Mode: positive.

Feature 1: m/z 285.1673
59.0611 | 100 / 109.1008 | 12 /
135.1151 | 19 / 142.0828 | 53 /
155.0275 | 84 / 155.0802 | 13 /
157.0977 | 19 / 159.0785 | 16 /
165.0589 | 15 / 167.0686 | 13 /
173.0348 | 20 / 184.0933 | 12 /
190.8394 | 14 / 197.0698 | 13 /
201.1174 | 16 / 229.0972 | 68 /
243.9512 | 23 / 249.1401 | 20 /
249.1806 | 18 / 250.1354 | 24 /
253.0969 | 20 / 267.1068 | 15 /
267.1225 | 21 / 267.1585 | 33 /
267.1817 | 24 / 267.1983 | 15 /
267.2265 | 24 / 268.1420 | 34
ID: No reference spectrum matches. No confident formula. Mass differences fit NH3 to 268.1420. Low-mass fragments fit 109.1008 C8H13+, 59.0611 C2H7N2+. Retention 0.4 min.

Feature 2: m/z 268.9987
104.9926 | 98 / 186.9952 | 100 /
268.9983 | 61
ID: Reads as salt cluster ion (C6H9O6Na4+). Estimated probability 0.97. Retention 0.4 min.

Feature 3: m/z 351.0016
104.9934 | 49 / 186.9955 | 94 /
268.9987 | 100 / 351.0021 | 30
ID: Reads as salt cluster ion (C8H12O8Na5+). Estimated probability 0.88. Retention 0.4 min.

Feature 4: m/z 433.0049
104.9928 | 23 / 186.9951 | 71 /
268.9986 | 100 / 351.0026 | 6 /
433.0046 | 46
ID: Reads as salt cluster ion (C10H15O10Na6+). Estimated probability 0.83. Retention 0.4 min.

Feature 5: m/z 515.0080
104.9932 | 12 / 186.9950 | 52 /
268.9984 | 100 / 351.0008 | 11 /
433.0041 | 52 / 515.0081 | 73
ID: Reads as salt cluster ion (C12H18O12Na7+). Estimated probability 0.92. Retention 0.4 min.

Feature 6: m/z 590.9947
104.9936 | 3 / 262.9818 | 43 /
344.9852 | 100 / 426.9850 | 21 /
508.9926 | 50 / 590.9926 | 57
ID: Likely inorganic or metal-containing ion. Estimated probability 0.80. Retention 0.4 min.

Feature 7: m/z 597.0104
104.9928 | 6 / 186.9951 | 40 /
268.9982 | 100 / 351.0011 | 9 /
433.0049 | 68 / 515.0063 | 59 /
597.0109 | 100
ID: Reads as salt cluster ion (C14H21O14Na8+). Estimated probability 0.87. Retention 0.4 min.

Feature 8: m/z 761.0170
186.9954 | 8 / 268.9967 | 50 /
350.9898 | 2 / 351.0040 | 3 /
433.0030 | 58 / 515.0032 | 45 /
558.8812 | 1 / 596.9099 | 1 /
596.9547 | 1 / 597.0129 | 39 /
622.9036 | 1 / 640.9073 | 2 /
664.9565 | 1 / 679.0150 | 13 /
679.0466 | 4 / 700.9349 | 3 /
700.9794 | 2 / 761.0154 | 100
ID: Reads as salt cluster ion (C18H27O18Na10+). Estimated probability 0.86. Retention 0.4 min.

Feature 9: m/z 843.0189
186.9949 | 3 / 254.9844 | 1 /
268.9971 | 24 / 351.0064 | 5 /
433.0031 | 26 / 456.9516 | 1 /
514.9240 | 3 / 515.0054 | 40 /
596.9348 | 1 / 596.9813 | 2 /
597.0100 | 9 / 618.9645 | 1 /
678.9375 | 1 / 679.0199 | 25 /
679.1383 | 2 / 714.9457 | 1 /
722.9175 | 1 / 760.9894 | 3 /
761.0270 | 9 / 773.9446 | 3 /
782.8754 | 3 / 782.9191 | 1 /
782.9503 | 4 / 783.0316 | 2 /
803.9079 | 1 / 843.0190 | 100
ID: Reads as salt cluster ion (C20H30O20Na11+). Estimated probability 0.83. Retention 0.4 min.

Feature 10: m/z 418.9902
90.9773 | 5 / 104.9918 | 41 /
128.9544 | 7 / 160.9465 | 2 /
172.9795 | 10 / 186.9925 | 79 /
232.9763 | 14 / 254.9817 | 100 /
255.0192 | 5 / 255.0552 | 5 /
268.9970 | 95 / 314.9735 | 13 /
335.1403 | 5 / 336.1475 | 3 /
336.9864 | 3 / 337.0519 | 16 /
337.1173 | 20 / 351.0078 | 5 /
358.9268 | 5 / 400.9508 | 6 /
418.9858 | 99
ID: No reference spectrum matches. Tentative formulas, best first: C14H7F3N2O8P+ (score 0.18, explains 70%). Retention 0.4 min.

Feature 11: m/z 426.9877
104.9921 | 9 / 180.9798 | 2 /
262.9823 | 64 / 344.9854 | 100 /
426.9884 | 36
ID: Likely inorganic or metal-containing ion. Estimated probability 0.80. Retention 0.4 min.

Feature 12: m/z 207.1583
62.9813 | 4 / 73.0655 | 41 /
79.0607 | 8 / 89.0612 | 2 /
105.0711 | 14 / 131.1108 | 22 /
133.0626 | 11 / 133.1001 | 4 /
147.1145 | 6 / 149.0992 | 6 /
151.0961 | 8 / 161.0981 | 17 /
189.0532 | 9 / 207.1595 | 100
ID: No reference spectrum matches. No confident formula. Mass differences fit C4H8 to 151.0961. Low-mass fragments fit 73.0655 C4H9O+. Retention 0.5 min.

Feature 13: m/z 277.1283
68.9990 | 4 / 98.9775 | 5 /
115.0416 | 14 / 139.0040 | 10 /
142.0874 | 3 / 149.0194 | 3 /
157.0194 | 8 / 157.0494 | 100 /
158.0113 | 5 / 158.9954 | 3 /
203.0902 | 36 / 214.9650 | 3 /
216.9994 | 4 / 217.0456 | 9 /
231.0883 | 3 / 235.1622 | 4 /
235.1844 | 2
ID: Tentatively Triethyl citrate, CCOC(=O)CC(O)(CC(=O)OCC)C(=O)OCC (C12H20O7, [M+H]+). This scan alone may not settle the call. Estimated probability 0.65. Retention 0.5 min.
Assigned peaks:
  203.0902 C9H15O5+ loss of C3H6O2
  157.0494 C7H9O4+
Possible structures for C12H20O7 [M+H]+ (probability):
  Triethyl citrate, CCOC(=O)CC(O)(CC(=O)OCC)C(=O)OCC, p=65%
  diethyl 3-hydroxy-3-(2-methoxyacetyl)pentanedioate, CCOC(=O)CC(O)(CC(=O)OCC)C(=O)COC, p=3%
  other, p=32%

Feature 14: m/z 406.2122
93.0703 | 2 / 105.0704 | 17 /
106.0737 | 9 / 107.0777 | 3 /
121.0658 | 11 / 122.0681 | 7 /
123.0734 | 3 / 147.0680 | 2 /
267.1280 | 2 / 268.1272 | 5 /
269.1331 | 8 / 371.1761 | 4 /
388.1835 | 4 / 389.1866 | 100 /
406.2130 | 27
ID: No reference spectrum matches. Tentative formulas, best first: C19H33N3NaO3S+ (score 0.12, explains 80%). Mass differences fit NH3 to 389.1866. Low-mass fragments fit 105.0704 C8H9+. Retention 0.6 min.

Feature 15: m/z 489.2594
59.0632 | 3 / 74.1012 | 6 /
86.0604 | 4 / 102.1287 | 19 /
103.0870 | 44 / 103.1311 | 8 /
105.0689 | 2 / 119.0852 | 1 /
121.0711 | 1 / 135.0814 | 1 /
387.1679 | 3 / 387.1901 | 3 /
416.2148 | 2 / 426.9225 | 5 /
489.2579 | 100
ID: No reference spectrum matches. No confident formula. Low-mass fragments fit 103.0870 C4H11N2O+, 86.0604 C4H8NO+. Retention 0.6 min.

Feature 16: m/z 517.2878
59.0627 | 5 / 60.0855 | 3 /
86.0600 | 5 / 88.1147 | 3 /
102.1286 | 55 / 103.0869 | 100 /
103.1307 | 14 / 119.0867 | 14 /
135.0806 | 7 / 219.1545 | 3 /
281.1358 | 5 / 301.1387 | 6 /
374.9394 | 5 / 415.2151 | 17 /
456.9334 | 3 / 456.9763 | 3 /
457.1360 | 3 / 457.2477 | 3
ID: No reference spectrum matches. No confident formula. Low-mass fragments fit 135.0806 C9H11O+, 103.0869 C4H11N2O+. Retention 0.7 min.

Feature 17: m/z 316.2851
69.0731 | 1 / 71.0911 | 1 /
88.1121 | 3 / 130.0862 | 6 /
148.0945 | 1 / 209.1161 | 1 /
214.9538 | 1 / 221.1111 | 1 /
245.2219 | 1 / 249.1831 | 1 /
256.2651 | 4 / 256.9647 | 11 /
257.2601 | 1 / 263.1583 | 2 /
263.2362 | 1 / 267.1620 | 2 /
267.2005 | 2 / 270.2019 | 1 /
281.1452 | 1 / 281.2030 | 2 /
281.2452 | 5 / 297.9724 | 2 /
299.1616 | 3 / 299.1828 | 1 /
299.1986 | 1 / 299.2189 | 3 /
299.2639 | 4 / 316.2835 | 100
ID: Tentative composition C18H38NO3+. Retention 0.7 min.

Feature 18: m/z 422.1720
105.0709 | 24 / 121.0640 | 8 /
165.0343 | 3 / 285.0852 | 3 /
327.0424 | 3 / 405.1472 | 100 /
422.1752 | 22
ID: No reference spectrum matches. Tentative formulas, best first: C20H25FN3O6+ (score 0.22, explains 71%). Retention 0.7 min.

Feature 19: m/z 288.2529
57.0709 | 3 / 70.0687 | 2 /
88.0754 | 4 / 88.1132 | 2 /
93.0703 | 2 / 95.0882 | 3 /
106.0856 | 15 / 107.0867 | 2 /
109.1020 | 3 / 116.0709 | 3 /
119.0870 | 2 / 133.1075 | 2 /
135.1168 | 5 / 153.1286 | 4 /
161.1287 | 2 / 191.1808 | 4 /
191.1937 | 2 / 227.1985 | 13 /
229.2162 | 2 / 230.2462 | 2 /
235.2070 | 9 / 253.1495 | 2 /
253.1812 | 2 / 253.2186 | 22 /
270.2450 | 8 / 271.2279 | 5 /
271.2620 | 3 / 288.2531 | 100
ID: Composition C16H34NO3+; not identified further. This scan alone may not settle the call. Retention 0.9 min.

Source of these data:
Run details: run type: standard; material: lipid standards; method: positive mode
Data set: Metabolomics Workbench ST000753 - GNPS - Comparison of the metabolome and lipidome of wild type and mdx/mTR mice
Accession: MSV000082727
